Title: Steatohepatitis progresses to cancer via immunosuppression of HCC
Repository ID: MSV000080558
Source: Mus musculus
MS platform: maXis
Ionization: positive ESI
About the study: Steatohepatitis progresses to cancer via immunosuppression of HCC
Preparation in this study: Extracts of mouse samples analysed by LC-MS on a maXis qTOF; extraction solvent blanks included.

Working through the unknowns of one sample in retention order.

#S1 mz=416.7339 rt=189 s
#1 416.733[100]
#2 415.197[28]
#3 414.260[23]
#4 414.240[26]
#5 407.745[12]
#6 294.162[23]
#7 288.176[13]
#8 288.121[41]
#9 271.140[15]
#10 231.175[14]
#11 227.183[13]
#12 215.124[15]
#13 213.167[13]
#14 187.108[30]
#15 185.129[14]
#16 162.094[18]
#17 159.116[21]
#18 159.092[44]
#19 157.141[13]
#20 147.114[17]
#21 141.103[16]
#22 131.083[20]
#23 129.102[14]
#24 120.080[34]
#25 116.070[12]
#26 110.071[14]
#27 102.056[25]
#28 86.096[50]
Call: Low-mass fragments fit 116.070 C5H10NO2+, 102.056 C4H8NO2+, 86.096 C5H12N+. No confident formula. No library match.

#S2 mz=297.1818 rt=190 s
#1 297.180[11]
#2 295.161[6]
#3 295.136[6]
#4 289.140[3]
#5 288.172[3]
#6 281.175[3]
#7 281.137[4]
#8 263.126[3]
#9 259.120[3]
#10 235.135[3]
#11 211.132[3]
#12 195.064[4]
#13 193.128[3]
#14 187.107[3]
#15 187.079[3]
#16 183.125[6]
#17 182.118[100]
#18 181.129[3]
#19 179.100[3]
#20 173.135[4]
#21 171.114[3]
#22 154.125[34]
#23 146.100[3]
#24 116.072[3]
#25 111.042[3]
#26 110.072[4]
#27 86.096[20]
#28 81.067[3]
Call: Best ion formula, uncertain: C15H25N2O4+. Estimated probability 0.79.
Fragment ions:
  86.096 C5H12N+
  154.125 C9H16NO+
  182.118 C10H16NO2+
  297.180 C15H25N2O4+ precursor

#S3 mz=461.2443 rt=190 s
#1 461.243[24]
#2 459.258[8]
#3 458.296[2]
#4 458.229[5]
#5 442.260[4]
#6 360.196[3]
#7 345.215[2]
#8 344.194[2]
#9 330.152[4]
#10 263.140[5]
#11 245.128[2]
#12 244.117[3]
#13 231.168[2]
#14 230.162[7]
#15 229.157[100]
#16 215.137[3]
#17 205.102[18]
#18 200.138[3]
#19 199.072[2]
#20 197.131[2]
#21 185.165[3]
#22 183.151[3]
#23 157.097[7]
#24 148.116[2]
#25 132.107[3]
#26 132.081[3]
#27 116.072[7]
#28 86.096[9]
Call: C20H37N4O6S+; most likely C20H36N4O6S as [M+H]+. No structure assigned. Class: Carboxylic acids and derivatives. Estimated probability 0.89.
Structure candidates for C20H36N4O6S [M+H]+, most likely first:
  CCC(C)C(NC(=O)C1CCCN1C(=O)C(CCSC)NC(=O)C(N)C(C)O)C(=O)O (in silico): 0.13
  CSCCC(NC(=O)C(N)C(C)O)C(=O)N1CCCC1C(=O)NC(CC(C)C)C(=O)O (in silico): 0.06
  not listed: 0.81
Fragment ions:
  86.096 C5H12N+
  116.072 C5H10NO2+
  157.097 C7H13N2O2+
  229.157 C11H21N2O3+
  263.140 C14H19N2O3+
  461.243 C20H37N4O6S+ precursor

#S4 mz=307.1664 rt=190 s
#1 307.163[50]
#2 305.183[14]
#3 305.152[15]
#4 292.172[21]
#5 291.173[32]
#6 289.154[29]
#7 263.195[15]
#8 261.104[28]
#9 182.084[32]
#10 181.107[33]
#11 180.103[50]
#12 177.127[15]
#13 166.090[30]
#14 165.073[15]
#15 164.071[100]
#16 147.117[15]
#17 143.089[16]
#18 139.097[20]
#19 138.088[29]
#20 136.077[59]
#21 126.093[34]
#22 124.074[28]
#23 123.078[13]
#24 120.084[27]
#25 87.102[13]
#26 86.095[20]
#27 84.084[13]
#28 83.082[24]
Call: Losses from the precursor: H2O to 289.154. Low-mass fragments fit 86.095 C5H12N+. No confident formula. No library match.

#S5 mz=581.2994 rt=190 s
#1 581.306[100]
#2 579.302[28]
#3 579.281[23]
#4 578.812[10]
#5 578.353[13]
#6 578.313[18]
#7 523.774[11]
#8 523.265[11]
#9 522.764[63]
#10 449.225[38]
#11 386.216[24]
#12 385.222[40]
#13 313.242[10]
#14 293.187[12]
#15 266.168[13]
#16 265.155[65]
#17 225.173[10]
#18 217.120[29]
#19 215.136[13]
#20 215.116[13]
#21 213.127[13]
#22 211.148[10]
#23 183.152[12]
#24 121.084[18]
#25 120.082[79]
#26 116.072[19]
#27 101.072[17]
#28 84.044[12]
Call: Low-mass fragments fit 116.072 C5H10NO2+, 101.072 C4H9N2O+. No confident formula. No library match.

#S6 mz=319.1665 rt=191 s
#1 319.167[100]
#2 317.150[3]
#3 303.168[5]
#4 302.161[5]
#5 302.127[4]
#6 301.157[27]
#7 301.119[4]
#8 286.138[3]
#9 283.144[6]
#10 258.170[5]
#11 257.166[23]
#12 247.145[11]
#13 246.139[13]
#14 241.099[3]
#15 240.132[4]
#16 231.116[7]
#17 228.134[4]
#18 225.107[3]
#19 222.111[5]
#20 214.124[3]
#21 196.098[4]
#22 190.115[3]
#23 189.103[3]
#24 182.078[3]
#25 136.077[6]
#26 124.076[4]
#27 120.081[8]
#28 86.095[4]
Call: Best ion formula, uncertain: C17H23N2O4+. Estimated probability 0.71.
Fragment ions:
  86.095 C5H12N+
  120.081 C8H10N+
  124.076 C7H10NO+
  136.077 C8H10NO+
  189.103 C11H13N2O+
  196.098 C10H14NO3+
  214.124 C14H16NO+
  231.116 C13H15N2O2+ loss of C4H8O2
  241.099 C14H13N2O2+ loss of C3H10O2
  247.145 C14H19N2O2+ loss of C3H4O2
  257.166 C16H21N2O+ loss of CH2O3
  283.144 C17H19N2O2+ loss of 2 H2O
  301.157 C17H21N2O3+ loss of H2O
  319.167 C17H23N2O4+ precursor

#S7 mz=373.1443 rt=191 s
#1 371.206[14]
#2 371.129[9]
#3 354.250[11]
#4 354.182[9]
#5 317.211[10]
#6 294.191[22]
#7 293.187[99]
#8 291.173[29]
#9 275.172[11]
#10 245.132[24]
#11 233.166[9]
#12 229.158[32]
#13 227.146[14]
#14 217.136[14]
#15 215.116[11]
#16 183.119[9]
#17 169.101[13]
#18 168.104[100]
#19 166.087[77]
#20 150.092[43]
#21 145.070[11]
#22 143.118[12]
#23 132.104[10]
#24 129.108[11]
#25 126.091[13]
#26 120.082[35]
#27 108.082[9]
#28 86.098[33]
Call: Losses from the precursor: SO3 to 293.187. Low-mass fragments fit 132.104 C6H14NO2+, 86.098 C5H12N+. Formula candidates: C16H25N2O6S+ 0.11. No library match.

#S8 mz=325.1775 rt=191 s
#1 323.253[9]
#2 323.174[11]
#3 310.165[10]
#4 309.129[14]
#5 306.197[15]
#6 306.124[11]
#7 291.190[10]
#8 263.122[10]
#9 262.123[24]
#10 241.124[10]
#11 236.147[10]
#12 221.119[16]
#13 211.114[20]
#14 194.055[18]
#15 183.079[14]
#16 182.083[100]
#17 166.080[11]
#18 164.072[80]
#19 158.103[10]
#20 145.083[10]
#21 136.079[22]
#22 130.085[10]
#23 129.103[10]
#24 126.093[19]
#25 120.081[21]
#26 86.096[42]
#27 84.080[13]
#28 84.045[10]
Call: Best ion formula, uncertain: C16H25N2O5+. A better scan would help confirm this. Estimated probability 0.60.
Fragment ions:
  84.045 C4H6NO+
  84.080 C5H10N+
  86.096 C5H12N+
  120.081 C8H10N+
  126.093 C7H12NO+
  129.103 C6H13N2O+
  164.072 C9H10NO2+
  182.083 C9H12NO3+
  211.114 C15H15O+
  221.119 C13H17O3+

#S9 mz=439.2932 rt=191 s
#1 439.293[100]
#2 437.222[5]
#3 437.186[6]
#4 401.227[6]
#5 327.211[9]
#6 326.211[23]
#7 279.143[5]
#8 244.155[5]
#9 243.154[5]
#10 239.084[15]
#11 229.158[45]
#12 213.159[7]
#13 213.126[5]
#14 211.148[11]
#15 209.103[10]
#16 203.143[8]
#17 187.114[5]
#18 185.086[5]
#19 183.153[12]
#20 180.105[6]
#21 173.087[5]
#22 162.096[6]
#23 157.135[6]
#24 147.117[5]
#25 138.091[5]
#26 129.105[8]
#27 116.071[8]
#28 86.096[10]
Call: C22H39N4O5+; most likely C22H38N4O5 as [M+H]+. No structure assigned. Class: Polypeptides. A better scan would help confirm this. Estimated probability 0.92.
Fragment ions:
  86.096 C5H12N+
  116.071 C5H10NO2+
  129.105 C6H13N2O+
  138.091 C8H12NO+
  147.117 C11H15+
  157.135 C8H17N2O+
  187.114 C13H15O+
  203.143 C14H19O+
  209.103 C9H13N4O2+
  211.148 C16H19+
  213.126 C10H17N2O3+
  213.159 C11H21N2O2+
  244.155 C12H22NO4+
  439.293 C22H39N4O5+ precursor

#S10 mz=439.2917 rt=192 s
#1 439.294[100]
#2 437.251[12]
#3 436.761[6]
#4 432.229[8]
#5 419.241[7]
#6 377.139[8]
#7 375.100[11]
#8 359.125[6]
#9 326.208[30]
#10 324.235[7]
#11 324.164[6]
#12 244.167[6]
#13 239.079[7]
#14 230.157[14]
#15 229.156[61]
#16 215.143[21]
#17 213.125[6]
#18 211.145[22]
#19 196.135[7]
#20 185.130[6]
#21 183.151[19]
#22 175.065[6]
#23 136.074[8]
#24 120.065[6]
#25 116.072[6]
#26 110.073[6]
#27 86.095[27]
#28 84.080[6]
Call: C22H39N4O5+; most likely C22H38N4O5 as [M+H]+. No structure assigned. Class: Polypeptides. A better scan would help confirm this. Estimated probability 0.91.
Fragment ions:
  84.080 C5H10N+
  86.095 C5H12N+
  116.072 C5H10NO2+
  183.151 C10H19N2O+
  185.130 C9H17N2O2+
  196.135 C11H18NO2+
  211.145 C11H19N2O2+
  213.125 C10H17N2O3+
  229.156 C11H21N2O3+
  239.079 C9H11N4O4+
  244.167 C11H22N3O3+
  326.208 C16H28N3O4+
  439.294 C22H39N4O5+ precursor

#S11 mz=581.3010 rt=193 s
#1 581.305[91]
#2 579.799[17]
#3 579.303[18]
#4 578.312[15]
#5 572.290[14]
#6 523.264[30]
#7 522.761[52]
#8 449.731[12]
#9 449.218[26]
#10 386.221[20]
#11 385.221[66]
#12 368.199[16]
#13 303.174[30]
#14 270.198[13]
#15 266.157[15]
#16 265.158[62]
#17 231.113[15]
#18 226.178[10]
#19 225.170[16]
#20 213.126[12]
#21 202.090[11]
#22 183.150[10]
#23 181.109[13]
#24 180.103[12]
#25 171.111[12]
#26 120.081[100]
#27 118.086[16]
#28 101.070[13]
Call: Best ion formula, uncertain: C28H42N6NaO6+. This ion alone may not settle the call. Estimated probability 0.54.
Fragment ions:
  101.070 C4H9N2O+
  118.086 C5H12NO2+
  120.081 C8H10N+
  171.111 C6H16N2NaO2+
  180.103 C10H14NO2+
  183.150 C10H19N2O+
  226.178 C11H25NNaO2+
  581.305 C28H42N6NaO6+ precursor

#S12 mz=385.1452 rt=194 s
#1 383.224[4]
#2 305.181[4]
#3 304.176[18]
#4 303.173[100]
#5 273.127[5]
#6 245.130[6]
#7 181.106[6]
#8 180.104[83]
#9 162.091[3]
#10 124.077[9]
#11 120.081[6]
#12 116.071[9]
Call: Best ion formula, uncertain: C17H25N2O6S+. A better scan would help confirm this. Estimated probability 0.68.
Fragment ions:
  116.071 C5H10NO2+
  120.081 C8H10N+
  124.077 C7H10NO+
  303.173 C17H23N2O3+ loss of H2O3S

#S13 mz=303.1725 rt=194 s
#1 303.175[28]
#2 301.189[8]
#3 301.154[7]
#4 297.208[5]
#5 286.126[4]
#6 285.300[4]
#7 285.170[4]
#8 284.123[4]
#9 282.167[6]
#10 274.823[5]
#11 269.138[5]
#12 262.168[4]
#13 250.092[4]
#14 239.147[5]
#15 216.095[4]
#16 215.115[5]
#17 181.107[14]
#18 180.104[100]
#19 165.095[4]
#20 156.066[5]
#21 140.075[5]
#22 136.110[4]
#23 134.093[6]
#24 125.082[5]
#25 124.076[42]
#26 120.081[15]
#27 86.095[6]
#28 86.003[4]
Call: C17H23N2O3+; most likely C17H22N2O3 as [M+H]+. No structure assigned. A better scan would help confirm this. Estimated probability 0.76.
Fragment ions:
  86.095 C5H12N+
  120.081 C8H10N+
  124.076 C7H10NO+
  156.066 C7H10NO3+
  180.104 C10H14NO2+
  303.175 C17H23N2O3+ precursor

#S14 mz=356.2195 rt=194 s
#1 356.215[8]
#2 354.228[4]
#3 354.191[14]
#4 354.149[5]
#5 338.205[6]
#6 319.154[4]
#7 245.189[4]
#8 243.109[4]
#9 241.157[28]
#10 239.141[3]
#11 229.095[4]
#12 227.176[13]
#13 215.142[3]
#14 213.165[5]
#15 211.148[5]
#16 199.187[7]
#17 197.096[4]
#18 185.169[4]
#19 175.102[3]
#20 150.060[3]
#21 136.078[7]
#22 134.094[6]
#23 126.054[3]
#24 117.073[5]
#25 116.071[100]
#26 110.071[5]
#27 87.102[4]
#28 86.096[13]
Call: Best ion formula, uncertain: C17H30N3O5+. A better scan would help confirm this. Estimated probability 0.77.
Fragment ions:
  86.096 C5H12N+
  110.071 C5H8N3+
  116.071 C5H10NO2+
  134.094 C4H12N3O2+
  136.078 C8H10NO+
  211.148 C16H19+
  213.165 C16H21+
  227.176 C12H23N2O2+
  241.157 C12H21N2O3+
  338.205 C17H28N3O4+ loss of H2O

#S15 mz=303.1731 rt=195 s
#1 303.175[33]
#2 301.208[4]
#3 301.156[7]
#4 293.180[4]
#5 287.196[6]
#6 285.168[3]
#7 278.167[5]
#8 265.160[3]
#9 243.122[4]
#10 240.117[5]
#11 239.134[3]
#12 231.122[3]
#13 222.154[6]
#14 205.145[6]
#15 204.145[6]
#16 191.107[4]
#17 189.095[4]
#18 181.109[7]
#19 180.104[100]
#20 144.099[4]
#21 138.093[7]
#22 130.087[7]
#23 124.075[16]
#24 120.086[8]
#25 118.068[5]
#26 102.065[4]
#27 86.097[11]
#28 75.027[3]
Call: C17H23N2O3+; most likely C17H22N2O3 as [M+H]+. No structure assigned. A better scan would help confirm this. Estimated probability 0.76.
Fragment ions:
  86.097 C5H12N+
  124.075 C7H10NO+
  130.087 C6H12NO2+
  138.093 C8H12NO+
  180.104 C10H14NO2+
